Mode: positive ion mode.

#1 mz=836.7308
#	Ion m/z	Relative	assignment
1	519.441	19	C33H59O4+
2	521.455	46	C33H61O4+
3	545.455	42
4	547.470	53	C35H63O4+
5	549.485	23	C35H65O4+
6	573.487	35
7	601.519	17
8	801.693	100	C51H93O6+ loss of H2O + NH3
9	819.700	18
10	836.728	79	C51H98NO7+ precursor
Result: Ion formula probably C51H98NO7+. Eluted at 521 s.

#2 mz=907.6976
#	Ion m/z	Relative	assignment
1	577.519	19
2	578.518	39
3	589.479	20
4	590.484	38
5	615.496	27
6	616.500	53
7	748.615	22
8	819.610	18	C50H84NaO7+ loss of C5H12O
9	872.738	81
10	907.700	100	C55H96NaO8+ precursor
Result: Composition C55H96NaO8+; not identified further. This ion alone may not settle the call. Confidence 0.97. Eluted at 516 s.

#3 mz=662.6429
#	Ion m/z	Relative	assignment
1	264.270	11	C18H34N+
2	278.282	42	C19H36N+
3	296.294	9	C19H38NO+
4	440.390	5
5	614.625	6	C42H80NO+ loss of CH4O2
6	626.625	11	C43H80NO+ loss of 2 H2O
7	644.633	100	C43H82NO2+ loss of H2O
8	645.548	5
9	645.578	6
10	662.643	26	C43H84NO3+ precursor
Result: Tentatively the lipid Cer 43:2;O2 (C43H83NO3, [M+H]+). Confidence 0.58. Eluted at 512 s.

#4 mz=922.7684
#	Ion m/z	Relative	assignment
1	491.373	9	C30H51O5+
2	577.518	24	C37H69O4+
3	589.481	16	C37H65O5+
4	615.497	21
5	631.493	5
6	649.500	4	C39H69O7+
7	747.612	17	C46H83O7+ loss of C9H21NO2
8	871.733	13
9	887.724	4
10	922.766	100	C55H104NO9+ precursor
Result: Ion formula probably C55H104NO9+. Eluted at 516 s.

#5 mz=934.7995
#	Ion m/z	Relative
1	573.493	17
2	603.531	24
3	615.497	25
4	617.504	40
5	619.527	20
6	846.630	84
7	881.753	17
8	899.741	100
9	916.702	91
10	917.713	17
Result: Ion formula probably C57H108NO8+. A better scan would help confirm this. Eluted at 519 s.

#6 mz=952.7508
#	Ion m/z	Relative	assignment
1	573.489	3
2	599.502	15
3	621.488	2	C39H66NaO4+
4	842.654	2
5	899.699	2
6	901.726	11
7	917.721	8
8	934.732	3
9	935.733	2	C57H100NaO8+ loss of NH3
10	952.761	100	C57H103NNaO8+ precursor
Result: Ion formula probably C57H103NNaO8+. This ion alone may not settle the call. Confidence 0.64. Eluted at 519 s.

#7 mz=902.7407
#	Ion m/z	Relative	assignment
1	573.486	19	C37H65O4+
2	575.502	21	C37H67O4+
3	577.516	10	C37H69O4+
4	603.462	14	C37H63O6+
5	605.475	16	C37H65O6+
6	629.477	36	C39H65O6+
7	851.709	30
8	867.704	27	C55H95O7+ loss of H2O + NH3
9	885.714	10	C55H97O8+ loss of NH3
10	902.742	100	C55H100NO8+ precursor
Result: Ion formula probably C55H100NO8+. Eluted at 516 s.

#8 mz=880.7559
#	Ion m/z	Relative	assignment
1	549.484	6	C35H65O4+
2	551.502	27	C35H67O4+
3	589.481	50
4	607.492	7	C37H67O6+
5	721.590	16	C43H79NO7+•
6	827.711	5	C53H95O6+ loss of 2 H2O + NH3
7	829.716	6	C52H95NO6+•
8	845.720	26	C53H97O7+ loss of H2O + NH3
9	863.728	8	C53H99O8+ loss of NH3
10	880.754	100	C53H102NO8+ precursor
Result: Composition C53H102NO8+; not identified further. Confidence 0.97. Eluted at 519 s.

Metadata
Species: Homo sapiens
This injection: method: positive ion mode; material: white adipose tissue; treatment: vehicle control (untreated)
Project: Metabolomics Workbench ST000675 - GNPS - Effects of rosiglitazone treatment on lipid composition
Keywords: Metabolomics Workbench, ST000675, MS analysis
